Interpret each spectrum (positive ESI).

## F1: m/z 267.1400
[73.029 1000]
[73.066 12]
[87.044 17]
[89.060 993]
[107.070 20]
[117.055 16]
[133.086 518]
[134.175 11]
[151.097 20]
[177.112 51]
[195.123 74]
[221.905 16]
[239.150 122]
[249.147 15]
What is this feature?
Small ions: 89.060 C4H9O2+, 73.029 C3H5O2+. No confident formula. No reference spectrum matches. It comes off at 0.2 min.

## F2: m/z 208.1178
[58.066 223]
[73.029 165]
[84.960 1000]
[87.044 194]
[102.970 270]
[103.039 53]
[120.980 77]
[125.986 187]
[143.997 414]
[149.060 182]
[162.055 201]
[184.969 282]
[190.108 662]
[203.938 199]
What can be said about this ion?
Mass differences fit H2O to 190.108. The ion is C8H18NO5+. This scan alone may not settle the call. Much of the strong signal is not assigned to this ion. It comes off at 0.2 min.

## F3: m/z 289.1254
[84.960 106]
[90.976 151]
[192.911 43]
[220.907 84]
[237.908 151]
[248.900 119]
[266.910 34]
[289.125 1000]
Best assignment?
Likely inorganic or metal-containing ion. (p = 0.80). It comes off at 0.2 min.

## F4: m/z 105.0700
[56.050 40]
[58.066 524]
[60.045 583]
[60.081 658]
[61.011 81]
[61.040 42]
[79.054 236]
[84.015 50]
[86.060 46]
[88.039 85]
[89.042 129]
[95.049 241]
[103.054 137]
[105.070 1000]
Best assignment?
The ion is C8H9+. This scan alone may not settle the call. It comes off at 0.2 min.

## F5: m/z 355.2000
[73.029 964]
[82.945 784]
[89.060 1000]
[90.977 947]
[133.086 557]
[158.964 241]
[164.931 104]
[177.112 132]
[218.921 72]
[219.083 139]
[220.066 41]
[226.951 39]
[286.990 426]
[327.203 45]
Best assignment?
Small ions: 89.060 C4H9O2+, 73.029 C3H5O2+. No confident formula. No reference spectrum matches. It comes off at 0.2 min.

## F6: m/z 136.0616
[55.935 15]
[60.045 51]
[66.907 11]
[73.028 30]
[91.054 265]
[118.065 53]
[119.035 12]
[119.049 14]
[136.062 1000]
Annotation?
The ion is C5H6N5+. It comes off at 0.2 min.

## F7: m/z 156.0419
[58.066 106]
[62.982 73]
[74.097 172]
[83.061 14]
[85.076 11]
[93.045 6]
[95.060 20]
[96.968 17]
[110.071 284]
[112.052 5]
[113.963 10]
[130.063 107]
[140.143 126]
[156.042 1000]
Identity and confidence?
Mass differences fit H3PO4 to 58.066. Ion formula probably C3H11NO4P+. This scan alone may not settle the call. It comes off at 0.2 min.

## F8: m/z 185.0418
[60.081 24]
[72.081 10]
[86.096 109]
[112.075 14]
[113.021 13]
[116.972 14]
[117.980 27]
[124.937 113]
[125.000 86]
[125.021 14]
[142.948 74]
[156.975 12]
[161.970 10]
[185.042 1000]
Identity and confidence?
Mass differences fit C2H4O2 to 125.021. No confident formula. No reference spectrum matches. It comes off at 0.2 min.

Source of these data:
Source given for the study: environmental samples
Acquired on: Q Exactive
Study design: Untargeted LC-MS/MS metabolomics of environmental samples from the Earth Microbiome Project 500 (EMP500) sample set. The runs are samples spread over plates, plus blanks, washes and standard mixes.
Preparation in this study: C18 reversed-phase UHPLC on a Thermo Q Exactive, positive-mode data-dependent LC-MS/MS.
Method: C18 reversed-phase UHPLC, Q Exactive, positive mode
Title: EMP 500 Metabolomics
